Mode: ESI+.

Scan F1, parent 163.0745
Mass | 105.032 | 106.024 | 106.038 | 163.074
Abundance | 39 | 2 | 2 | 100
ion | C7H5O+ (loss of C3H6O) | - | - | precursor
Interpretation: The ion is C10H11O2+. A better scan would help confirm this. (p = 0.98). Observed at 4.1 min.
Ranked candidates: Allyl benzoate, C=CCOC(=O)c1ccccc1 as [M+H]+, p=0.34; Benzoylacetone, CC(=O)CC(=O)c1ccccc1 as [M+H]+, p=0.10; 3-hydroxypropyl benzoate, O=C(OCCCO)c1ccccc1 as [M+H-H2O]+, p=0.05; none of these, p=0.51

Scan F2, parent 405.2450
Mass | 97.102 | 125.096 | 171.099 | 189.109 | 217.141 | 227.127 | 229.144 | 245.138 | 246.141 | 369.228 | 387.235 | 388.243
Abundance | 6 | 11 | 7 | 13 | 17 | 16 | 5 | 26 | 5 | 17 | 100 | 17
ion | C7H13+ | C8H13O+ | - | - | - | C12H19O4+ | C12H21O4+ | C12H21O5+ | - | C20H33O6+ (loss of 2 H2O) | C20H35O7+ (loss of H2O) | -
Interpretation: Ion formula probably C20H37O8+. Observed at 4.2 min.

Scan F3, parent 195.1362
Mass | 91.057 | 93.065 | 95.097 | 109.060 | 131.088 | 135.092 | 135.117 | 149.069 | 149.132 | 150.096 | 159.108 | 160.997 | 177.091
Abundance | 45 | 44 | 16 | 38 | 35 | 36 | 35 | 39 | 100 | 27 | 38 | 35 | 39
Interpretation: Precursor loses CH2O2 to 149.132, C2H4O2 to 135.117. No confident formula. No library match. Observed at 4.2 min.

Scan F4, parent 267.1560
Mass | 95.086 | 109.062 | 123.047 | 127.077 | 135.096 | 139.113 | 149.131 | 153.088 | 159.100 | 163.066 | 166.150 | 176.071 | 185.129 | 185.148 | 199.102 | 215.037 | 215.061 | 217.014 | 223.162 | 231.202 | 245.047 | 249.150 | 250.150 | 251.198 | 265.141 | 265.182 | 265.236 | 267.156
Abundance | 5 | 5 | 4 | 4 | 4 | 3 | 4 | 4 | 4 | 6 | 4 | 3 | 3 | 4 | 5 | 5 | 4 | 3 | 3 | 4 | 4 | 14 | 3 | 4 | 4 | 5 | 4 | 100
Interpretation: Ion formula probably C15H23O4+. A better scan would help confirm this. Observed at 4.3 min.

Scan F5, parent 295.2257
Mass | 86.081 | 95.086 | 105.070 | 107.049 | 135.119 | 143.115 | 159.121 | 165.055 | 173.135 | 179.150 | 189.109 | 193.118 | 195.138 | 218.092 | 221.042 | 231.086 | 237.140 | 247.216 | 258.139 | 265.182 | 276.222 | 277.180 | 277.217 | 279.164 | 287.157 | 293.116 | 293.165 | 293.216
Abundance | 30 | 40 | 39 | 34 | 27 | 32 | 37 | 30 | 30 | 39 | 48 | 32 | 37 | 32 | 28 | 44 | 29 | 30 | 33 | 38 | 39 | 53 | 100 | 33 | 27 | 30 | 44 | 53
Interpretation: Precursor loses H2O to 277.217. Low-mass fragments fit 95.086 C7H11+. No confident formula. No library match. Observed at 4.2 min.

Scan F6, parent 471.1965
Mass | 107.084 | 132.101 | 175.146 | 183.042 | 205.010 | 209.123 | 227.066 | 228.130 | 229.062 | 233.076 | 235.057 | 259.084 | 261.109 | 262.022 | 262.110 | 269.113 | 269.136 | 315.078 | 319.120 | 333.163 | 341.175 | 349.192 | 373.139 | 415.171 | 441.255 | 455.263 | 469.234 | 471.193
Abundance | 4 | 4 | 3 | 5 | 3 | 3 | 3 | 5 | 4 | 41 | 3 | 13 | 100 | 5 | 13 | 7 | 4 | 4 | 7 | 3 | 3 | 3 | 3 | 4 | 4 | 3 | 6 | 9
ion | - | - | - | - | - | - | - | - | - | - | - | C11H15O7+ | - | - | - | C15H18NaO3+ | - | - | C17H19O6+ | - | - | - | - | - | - | - | - | -
Interpretation: Likely formula C24H32O8 ([M+Na]+, ion C24H32NaO8+). A better scan would help confirm this. (p = 0.76). Observed at 4.3 min.

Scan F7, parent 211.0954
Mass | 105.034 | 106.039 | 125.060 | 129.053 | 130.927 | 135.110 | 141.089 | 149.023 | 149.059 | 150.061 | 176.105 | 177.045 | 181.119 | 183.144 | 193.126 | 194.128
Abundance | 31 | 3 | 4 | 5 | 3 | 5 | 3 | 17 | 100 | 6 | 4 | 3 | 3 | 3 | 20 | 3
ion | C7H5O+ benzoyl | - | C7H9O2+ (loss of C4H6O2) | C6H9O3+ (loss of C5H6O) | - | - | - | C8H5O3+ (loss of C3H10O) | C9H9O2+ (loss of C2H6O2) | - | - | - | - | - | - | -
Interpretation: Likely 2-(2-Hydroxyethoxy)ethyl benzoate, O=C(OCCOCCO)c1ccccc1 (C11H14O4, [M+H]+). A better scan would help confirm this. (p = 0.77). Observed at 4.4 min.
Ranked candidates for C11H14O4 [M+H]+: 2-(2-Hydroxyethoxy)ethyl benzoate, O=C(OCCOCCO)c1ccccc1, p=0.77; none of these, p=0.23

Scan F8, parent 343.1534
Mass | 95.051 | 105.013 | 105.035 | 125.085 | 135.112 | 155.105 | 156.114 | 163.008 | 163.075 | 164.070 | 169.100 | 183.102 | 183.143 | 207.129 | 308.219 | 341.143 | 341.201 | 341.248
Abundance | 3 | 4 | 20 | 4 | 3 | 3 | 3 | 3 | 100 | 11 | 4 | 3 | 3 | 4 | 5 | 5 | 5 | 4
ion | - | - | C7H5O+ | - | - | - | - | - | C10H11O2+ | - | - | - | - | - | - | - | - | -
Interpretation: Tentatively Di(propylene glycol) dibenzoate, CC(COCC(C)OC(=O)c1ccccc1)OC(=O)c1ccccc1 (C20H22O5, [M+H]+). (p = 0.52). Observed at 4.0 min.
Ranked candidates for C20H22O5 [M+H]+: Di(propylene glycol) dibenzoate, CC(COCC(C)OC(=O)c1ccccc1)OC(=O)c1ccccc1, p=0.52; 2-(2-benzoyloxypropoxy)propyl benzoate, CC(COC(=O)c1ccccc1)OCC(C)OC(=O)c1ccccc1, p=0.09; 3-(3-benzoyloxypropoxy)propyl benzoate, O=C(OCCCOCCCOC(=O)c1ccccc1)c1ccccc1, p=0.07; none of these, p=0.32

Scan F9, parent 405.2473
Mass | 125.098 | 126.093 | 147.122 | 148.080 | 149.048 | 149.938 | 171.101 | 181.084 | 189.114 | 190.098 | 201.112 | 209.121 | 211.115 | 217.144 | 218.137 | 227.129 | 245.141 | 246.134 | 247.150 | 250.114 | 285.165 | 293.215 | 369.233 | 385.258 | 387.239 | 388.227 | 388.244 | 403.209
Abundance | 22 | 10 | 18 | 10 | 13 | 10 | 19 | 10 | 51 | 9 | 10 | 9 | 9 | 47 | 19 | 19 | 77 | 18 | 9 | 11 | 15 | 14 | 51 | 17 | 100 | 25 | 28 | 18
ion | C8H13O+ | - | - | - | - | - | C9H15O3+ | C10H13O3+ | C9H17O4+ | - | C10H17O4+ | - | - | C11H21O4+ | - | C12H19O4+ | C12H21O5+ | - | - | - | - | - | - | - | C20H35O7+ (loss of H2O) | - | - | -
Interpretation: Ion formula probably C20H37O8+. Observed at 4.1 min.

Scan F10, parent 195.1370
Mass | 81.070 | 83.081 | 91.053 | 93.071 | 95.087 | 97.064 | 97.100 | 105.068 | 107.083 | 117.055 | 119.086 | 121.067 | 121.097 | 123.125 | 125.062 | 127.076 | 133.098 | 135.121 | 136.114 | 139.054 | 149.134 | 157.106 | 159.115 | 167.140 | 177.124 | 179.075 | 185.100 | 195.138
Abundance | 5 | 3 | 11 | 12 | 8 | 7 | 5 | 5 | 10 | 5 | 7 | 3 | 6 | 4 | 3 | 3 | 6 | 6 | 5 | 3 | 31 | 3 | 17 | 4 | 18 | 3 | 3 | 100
ion | C6H9+ | - | C7H7+ | C7H9+ | C7H11+ | C6H9O+ (loss of C6H10O) | C7H13+ (loss of C5H6O2) | - | - | - | C9H11+ (loss of C3H8O2) | C8H9O+ (loss of C4H10O) | - | - | - | C7H11O2+ (loss of C5H8) | - | - | - | - | C11H17+ (loss of CH2O2) | - | - | - | - | - | - | precursor
Interpretation: Likely formula C12H20O3 ([M+H-H2O]+, ion C12H19O2+). A better scan would help confirm this. (p = 0.81). Observed at 4.1 min.

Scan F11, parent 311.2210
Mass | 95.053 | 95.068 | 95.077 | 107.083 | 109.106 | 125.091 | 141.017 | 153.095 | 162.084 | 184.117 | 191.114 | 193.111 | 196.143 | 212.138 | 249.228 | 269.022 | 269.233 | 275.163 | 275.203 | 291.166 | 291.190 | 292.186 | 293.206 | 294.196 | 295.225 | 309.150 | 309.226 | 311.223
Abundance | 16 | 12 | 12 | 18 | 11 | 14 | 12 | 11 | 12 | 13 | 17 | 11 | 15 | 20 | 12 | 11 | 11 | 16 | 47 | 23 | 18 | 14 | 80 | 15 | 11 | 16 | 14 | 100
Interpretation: The ion is C18H31O4+. A better scan would help confirm this. Observed at 4.4 min.

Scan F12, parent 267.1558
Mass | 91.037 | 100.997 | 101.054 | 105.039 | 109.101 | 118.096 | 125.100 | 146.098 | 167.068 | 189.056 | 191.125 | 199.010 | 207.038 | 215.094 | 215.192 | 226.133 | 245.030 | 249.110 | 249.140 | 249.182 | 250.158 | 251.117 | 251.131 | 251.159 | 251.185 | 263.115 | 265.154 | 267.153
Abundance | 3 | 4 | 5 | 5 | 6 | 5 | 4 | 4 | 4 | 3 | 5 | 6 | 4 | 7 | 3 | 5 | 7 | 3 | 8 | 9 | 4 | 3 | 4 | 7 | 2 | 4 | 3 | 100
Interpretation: Low-mass fragments fit 118.096 C4H12N3O+. No confident formula. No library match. Observed at 4.0 min.

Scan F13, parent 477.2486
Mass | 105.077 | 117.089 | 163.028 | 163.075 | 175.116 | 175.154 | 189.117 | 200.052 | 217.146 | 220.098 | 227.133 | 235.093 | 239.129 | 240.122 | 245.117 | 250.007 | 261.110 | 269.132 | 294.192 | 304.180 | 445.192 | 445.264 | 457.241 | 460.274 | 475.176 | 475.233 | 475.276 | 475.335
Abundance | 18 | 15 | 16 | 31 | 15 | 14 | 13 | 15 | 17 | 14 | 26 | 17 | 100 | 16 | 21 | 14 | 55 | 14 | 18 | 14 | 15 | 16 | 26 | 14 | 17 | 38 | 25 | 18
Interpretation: Ion formula probably C26H37O8+. A better scan would help confirm this. Much of the strong signal is not assigned to this ion. Observed at 4.2 min.

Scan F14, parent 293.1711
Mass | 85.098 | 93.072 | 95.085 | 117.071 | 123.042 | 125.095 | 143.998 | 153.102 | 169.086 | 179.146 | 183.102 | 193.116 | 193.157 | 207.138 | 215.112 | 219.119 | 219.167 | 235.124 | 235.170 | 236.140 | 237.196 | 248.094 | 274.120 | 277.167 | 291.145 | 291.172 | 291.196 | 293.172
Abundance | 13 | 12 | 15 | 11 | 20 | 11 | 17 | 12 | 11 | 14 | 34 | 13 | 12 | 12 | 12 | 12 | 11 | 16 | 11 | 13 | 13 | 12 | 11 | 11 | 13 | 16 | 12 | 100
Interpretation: Ion formula probably C17H25O4+. A better scan would help confirm this. Much of the strong signal is not assigned to this ion. Observed at 4.4 min.

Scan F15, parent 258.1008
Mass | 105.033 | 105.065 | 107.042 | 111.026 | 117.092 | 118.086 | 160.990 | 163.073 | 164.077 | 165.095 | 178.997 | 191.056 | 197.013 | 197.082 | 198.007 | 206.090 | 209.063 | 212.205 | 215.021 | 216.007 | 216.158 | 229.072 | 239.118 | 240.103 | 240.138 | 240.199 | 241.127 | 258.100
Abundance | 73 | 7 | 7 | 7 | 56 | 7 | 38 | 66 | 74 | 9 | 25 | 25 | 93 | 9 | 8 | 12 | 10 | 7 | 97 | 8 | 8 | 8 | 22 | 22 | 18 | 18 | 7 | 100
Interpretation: Likely calcium adduct ion: CaC10H20NO4+. (p = 0.52). Observed at 4.1 min.

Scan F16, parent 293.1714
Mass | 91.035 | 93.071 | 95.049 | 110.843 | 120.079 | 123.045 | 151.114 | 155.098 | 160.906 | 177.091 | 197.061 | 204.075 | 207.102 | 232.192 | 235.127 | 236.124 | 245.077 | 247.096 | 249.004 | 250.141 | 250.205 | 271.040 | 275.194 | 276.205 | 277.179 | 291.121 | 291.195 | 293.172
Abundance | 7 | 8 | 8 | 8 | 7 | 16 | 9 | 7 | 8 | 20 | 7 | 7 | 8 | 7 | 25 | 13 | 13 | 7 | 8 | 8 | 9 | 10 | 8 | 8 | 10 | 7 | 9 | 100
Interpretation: Ion formula probably C17H25O4+. A better scan would help confirm this. Observed at 4.3 min.

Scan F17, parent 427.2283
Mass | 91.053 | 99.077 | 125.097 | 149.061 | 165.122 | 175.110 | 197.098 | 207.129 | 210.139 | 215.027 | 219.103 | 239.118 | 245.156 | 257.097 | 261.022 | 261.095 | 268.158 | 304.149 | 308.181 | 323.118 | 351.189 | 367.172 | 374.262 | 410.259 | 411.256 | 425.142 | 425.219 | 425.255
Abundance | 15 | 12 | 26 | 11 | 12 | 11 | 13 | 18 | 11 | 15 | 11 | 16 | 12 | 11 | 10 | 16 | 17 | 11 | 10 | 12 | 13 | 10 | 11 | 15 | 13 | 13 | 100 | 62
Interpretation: The ion is C20H36NaO8+. Another ion of the same compound would help confirm this. Observed at 4.2 min.

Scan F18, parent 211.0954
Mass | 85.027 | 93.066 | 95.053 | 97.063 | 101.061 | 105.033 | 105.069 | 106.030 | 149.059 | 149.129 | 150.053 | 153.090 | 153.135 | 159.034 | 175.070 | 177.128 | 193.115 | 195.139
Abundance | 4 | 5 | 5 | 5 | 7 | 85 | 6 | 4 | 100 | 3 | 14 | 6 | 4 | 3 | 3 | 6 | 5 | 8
ion | C4H5O2+ | - | - | - | C5H9O2+ | C7H5O+ benzoyl | C8H9+ | - | C9H9O2+ (loss of C2H6O2) | - | - | C9H13O2+ (loss of C2H2O2) | - | - | - | - | - | -
Interpretation: Likely 2-(2-Hydroxyethoxy)ethyl benzoate, O=C(OCCOCCO)c1ccccc1 (C11H14O4, [M+H]+). A better scan would help confirm this. (p = 0.77). Observed at 4.1 min.
Ranked candidates for C11H14O4 [M+H]+: 2-(2-Hydroxyethoxy)ethyl benzoate, O=C(OCCOCCO)c1ccccc1, p=0.77; none of these, p=0.23

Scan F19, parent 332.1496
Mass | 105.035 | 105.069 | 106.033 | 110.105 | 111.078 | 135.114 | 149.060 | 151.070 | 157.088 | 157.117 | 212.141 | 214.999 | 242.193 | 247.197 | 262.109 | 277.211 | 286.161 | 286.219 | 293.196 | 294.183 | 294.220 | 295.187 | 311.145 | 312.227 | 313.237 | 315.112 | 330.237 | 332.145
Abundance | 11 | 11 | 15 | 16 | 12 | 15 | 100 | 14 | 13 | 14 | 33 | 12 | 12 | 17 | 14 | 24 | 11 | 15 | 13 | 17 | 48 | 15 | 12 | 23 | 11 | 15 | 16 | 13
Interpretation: Ion formula probably C18H22NO5+. A better scan would help confirm this. Much of the strong signal is not assigned to this ion. Observed at 4.4 min.

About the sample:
Species: Homo sapiens
Instrument: maXis
Sample: clinical group: deceased; method: reverse phase C18, positive ESI, maXis II; extract: 80% methanol; material: skin swab; treatment: decomposition of donor body outdoors
Data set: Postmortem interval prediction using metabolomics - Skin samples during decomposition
